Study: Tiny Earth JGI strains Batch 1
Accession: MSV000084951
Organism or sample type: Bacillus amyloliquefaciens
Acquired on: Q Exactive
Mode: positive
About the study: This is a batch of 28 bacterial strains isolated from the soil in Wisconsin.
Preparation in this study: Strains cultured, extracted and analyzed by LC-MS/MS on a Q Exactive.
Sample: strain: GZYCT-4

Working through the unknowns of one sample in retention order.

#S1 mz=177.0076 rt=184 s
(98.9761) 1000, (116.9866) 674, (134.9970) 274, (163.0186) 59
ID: Likely calcium adduct ion: CaC4H9O5+. Estimated probability 0.91.

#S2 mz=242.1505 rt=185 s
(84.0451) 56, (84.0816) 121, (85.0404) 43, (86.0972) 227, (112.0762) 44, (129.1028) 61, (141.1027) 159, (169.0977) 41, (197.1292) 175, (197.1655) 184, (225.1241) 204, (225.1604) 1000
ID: Likely formula C11H19N3O3 ([M+H]+, ion C11H20N3O3+).

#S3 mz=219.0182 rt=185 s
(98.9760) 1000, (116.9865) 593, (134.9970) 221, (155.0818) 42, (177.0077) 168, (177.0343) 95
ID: Mass differences fit C2H2O to 177.0077. Ranked ion formulas (unconfirmed): C4H13O6P2+ (39% of fragment height). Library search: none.

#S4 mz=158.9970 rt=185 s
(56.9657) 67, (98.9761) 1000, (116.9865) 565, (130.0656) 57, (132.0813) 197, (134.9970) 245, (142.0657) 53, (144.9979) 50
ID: Likely calcium adduct ion: CaC4H7O4+. Estimated probability 0.72.

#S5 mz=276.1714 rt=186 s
(84.0450) 138 C4H6NO+, (84.0816) 252 C5H10N+, (91.0550) 133 C7H7+, (120.0814) 1000 C8H10N+, (129.1030) 43 C6H13N2O+, (130.0656) 76 C9H8N+, (158.0604) 79 C10H8NO+, (175.0870) 206 C10H11N2O+, (186.0921) 81 C12H12NO+ loss of C3H10N2O, (231.1135) 441 C13H15N2O2+ loss of C2H7N, (231.1502) 156 C14H19N2O+ loss of CH3NO, (259.1084) 525, (259.1448) 830 C15H19N2O2+ loss of NH3, (276.1714) 641 C15H22N3O2+ (precursor)
ID: Tentative composition C15H22N3O2+. Estimated probability 0.58.
Structure candidates for C15H21N3O2 [M+H]+, most likely first: 3-(4-aminobutyl)-6-benzylpiperazine-2,5-dione, NCCCCC1NC(=O)C(Cc2ccccc2)NC1=O 0.38 | not listed 0.62

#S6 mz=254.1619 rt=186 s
(70.0660) 36 C4H8N+, (167.1186) 58 C9H15N2O+ loss of C2H5N3O, (194.1294) 144 C10H16N3O+ loss of CH4N2O, (195.1134) 879 C10H15N2O2+ loss of CH5N3, (237.1350) 56 C11H17N4O2+ loss of NH3, (254.1618) 1000 C11H20N5O2+ (precursor)
ID: [M+H]+ of C11H19N5O2; a weak lead is Verpacamide A, NC(N)=NCCCC1NC(=O)C2CCCN2C1=O or something close to it. Class: Carboxylic acids and derivatives. Estimated probability 0.60.
Structure candidates for C11H19N5O2 [M+H]+, most likely first: Verpacamide A, NC(N)=NCCCC1NC(=O)C2CCCN2C1=O 0.60 | not listed 0.40

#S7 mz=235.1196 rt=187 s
(57.0708) 17 C4H9+, (60.0453) 16 C2H6NO+, (70.0660) 92 C4H8N+ pyrrolinium (proline/pyrrolidine immonium), (82.0534) 22, (107.0497) 18 C7H7O+, (110.0719) 216 C5H8N3+ histidine immonium, (120.0814) 95 C8H10N+, (161.0301) 21, (162.1029) 52 C9H12N3+ loss of C2H3NO2, (166.0617) 42 C7H8N3O2+ loss of C4H7N, (179.1071) 21, (207.1135) 55, (207.1246) 50 C10H15N4O+ loss of CO, (235.1195) 1000 C11H15N4O2+ (precursor)
ID: [M+H]+ of C11H14N4O2, probably Cyclo(his-pro), O=C1C(Cc2cnc[nH]2)N=C(O)C2CCCN12. Class: Carboxylic acids and derivatives. Estimated probability 0.74.
Structure candidates for C11H14N4O2 [M+H]+, most likely first: Cyclo(his-pro), O=C1C(Cc2cnc[nH]2)N=C(O)C2CCCN12 0.74 | not listed 0.26

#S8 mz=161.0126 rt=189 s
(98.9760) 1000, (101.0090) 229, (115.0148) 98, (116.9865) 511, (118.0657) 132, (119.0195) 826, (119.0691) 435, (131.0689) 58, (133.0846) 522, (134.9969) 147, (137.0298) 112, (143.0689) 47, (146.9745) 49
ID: Likely magnesium adduct ion: MgC4H9O3S+. Estimated probability 0.77.

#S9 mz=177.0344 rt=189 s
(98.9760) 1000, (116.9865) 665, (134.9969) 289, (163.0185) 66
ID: Likely calcium adduct ion: CaC7H9N2O+. Estimated probability 0.73.

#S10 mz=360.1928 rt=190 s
(70.0660) 1000 C4H8N+, (98.0607) 63 C5H8NO+, (116.0713) 135 C5H10NO2+, (120.0814) 74 C8H10N+, (217.1342) 320 C13H17N2O+, (245.1289) 195 C14H17N2O2+, (263.1397) 509 C14H19N2O3+ loss of C5H7NO, (318.0851) 43, (360.1927) 350 C19H26N3O4+ (precursor)
ID: [M+H]+ of C19H25N3O4; a weak lead is Pro-Pro-Phe, O=C(O)C(Cc1ccccc1)NC(=O)C1CCCN1C(=O)C1CCCN1 or something close to it. Class: Polypeptides. Estimated probability 0.52.
Structure candidates for C19H25N3O4 [M+H]+, most likely first: Pro-Pro-Phe, O=C(O)C(Cc1ccccc1)NC(=O)C1CCCN1C(=O)C1CCCN1 0.35 | Pro-Phe-Pro, O=C(NC(Cc1ccccc1)C(=O)N1CCCC1C(=O)O)C1CCCN1 0.04 | not listed 0.61

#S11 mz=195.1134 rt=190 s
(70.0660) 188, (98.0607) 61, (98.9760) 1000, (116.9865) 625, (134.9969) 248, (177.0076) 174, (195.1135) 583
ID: Tentative composition C10H15N2O2+. Some main peaks are unassigned, so the spectrum may be mixed.

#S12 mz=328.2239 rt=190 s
(70.0660) 936 C4H8N+, (72.0817) 185 C4H10N+, (169.1340) 179 C9H17N2O+, (197.1291) 173 C10H17N2O2+, (229.1553) 1000 C11H21N2O3+ loss of C5H9NO, (328.2239) 148 C16H30N3O4+ (precursor)
ID: [M+H]+ of C16H29N3O4; a weak lead is Diprotin B, CC(C)CC(NC(=O)C1CCCN1C(=O)C(N)C(C)C)C(=O)O or something close to it. Estimated probability 0.52.
Structure candidates for C16H29N3O4 [M+H]+, most likely first: Diprotin B, CC(C)CC(NC(=O)C1CCCN1C(=O)C(N)C(C)C)C(=O)O 0.30 | CCC(C)C(NC(=O)C1CCCN1C(=O)C(N)C(C)C)C(=O)O 0.11 | not listed 0.59

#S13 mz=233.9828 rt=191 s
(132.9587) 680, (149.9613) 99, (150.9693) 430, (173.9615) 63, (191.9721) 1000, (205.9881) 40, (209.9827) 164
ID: Reads as inorganic or metal-containing ion. Estimated probability 0.80.

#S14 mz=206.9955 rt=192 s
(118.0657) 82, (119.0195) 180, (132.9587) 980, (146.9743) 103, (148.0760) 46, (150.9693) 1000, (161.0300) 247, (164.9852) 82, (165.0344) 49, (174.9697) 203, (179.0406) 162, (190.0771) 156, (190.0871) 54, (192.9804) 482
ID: Mass differences fit CH4O to 174.9697, C2H4O2 to 146.9743. No confident formula. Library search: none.

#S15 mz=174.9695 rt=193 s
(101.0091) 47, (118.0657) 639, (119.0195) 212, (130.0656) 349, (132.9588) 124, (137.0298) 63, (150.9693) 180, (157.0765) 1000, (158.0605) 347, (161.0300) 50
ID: Reads as inorganic or metal-containing ion. This scan alone may not settle the call. Estimated probability 0.78.

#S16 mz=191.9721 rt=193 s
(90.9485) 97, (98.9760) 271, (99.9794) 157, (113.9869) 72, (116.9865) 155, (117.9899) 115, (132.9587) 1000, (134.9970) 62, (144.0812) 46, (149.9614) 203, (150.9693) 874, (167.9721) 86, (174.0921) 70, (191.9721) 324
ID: Reads as inorganic or metal-containing ion. Estimated probability 0.80.

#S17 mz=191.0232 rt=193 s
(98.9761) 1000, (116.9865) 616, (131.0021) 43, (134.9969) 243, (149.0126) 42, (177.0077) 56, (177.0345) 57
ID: Likely calcium adduct ion: CaC5H11O5+. Estimated probability 0.88.

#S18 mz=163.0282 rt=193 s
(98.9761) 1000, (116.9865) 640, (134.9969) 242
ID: Reads as inorganic or metal-containing ion. Estimated probability 0.80.

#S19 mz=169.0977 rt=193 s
(70.0660) 463 C4H8N+ loss of C4H5NO2, (72.0453) 32 C3H6NO+ loss of C5H7NO, (72.0816) 24 C4H10N+ loss of C4H3NO2, (96.0815) 26 C6H10N+ loss of C2H3NO2, (98.0607) 43 C5H8NO+ loss of C3H5NO, (99.0559) 27 C4H7N2O+ loss of C4H6O, (113.1079) 83 C6H13N2+ loss of C2O2, (137.0192) 32, (141.1025) 134 C7H13N2O+ loss of CO, (144.9977) 19, (151.0871) 24 C8H11N2O+ loss of H2O, (155.0299) 158, (169.0976) 1000 C8H13N2O2+ (precursor)
ID: Likely formula C8H12N2O2 ([M+H]+, ion C8H13N2O2+). Estimated probability 0.80.
Structure candidates for C8H12N2O2 [M+H]+, most likely first: Cyclo(-Ala-Pro), CC1N=C(O)C2CCCN2C1=O 0.45 | not listed 0.55

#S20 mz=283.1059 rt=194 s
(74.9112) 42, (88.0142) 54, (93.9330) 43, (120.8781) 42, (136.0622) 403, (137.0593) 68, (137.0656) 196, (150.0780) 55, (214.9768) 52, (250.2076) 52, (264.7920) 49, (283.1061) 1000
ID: Ion formula C14H16N2NaO3+; adduct and structure open. This ion alone may not settle the call.

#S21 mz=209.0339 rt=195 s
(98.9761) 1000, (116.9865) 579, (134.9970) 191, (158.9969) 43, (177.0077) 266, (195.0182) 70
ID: Likely calcium adduct ion: CaC5H13O6+. Estimated probability 0.86.

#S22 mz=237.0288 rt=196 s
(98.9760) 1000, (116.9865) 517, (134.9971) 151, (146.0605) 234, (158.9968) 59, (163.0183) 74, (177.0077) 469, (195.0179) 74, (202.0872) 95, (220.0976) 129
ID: Likely calcium adduct ion: CaC7H12NO4Na+. Estimated probability 0.77.

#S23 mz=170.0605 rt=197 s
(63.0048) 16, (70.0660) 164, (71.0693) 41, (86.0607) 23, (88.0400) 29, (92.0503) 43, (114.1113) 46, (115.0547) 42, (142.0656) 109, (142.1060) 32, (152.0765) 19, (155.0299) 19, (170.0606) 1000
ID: Tentative composition C11H8NO+.

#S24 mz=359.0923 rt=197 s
(69.0707) 79, (70.0661) 90, (86.0972) 48, (98.9760) 63, (107.0863) 43, (115.0870) 48, (135.1174) 186, (153.1280) 64, (155.0692) 45, (299.0924) 68, (317.0820) 1000 C20H13O4+ loss of C2H2O, (320.8197) 44, (335.0918) 481, (359.0926) 346 C22H15O5+ (precursor)
ID: Tentative composition C22H15O5+. Estimated probability 0.58.

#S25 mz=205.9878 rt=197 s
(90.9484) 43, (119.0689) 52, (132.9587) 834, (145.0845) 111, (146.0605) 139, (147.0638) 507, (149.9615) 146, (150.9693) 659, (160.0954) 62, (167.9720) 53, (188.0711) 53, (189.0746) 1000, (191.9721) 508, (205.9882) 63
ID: Likely iron adduct ion: FeC5H10O5+. Estimated probability 0.94.

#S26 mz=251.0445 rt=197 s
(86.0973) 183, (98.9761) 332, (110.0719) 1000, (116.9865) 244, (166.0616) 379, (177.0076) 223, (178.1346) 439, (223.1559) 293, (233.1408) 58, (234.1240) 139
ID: Fragments with one fitting formula: 110.0719 C5H8N3+, 86.0973 C5H12N+. Often a marker: 110.0719 (histidine immonium), 86.0973 (leucine or isoleucine immonium); isomers are possible. No confident formula. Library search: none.

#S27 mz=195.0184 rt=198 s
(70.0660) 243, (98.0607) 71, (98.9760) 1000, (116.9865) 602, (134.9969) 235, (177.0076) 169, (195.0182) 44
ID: Likely calcium adduct ion: CaC4H11O6+. Estimated probability 0.76.

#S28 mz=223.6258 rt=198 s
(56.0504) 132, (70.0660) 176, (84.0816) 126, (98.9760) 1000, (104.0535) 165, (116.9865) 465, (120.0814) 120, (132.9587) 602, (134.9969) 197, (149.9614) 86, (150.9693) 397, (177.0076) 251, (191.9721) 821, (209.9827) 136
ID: No confident formula. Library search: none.

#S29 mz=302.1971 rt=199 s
(70.0660) 504 C4H8N+, (84.0816) 140 C5H10N+, (102.0921) 1000 C5H12NO+, (123.1175) 301 C9H15+, (302.1972) 698 C15H28NO5+ (precursor)
ID: Tentative composition C15H28NO5+. Estimated probability 0.63.
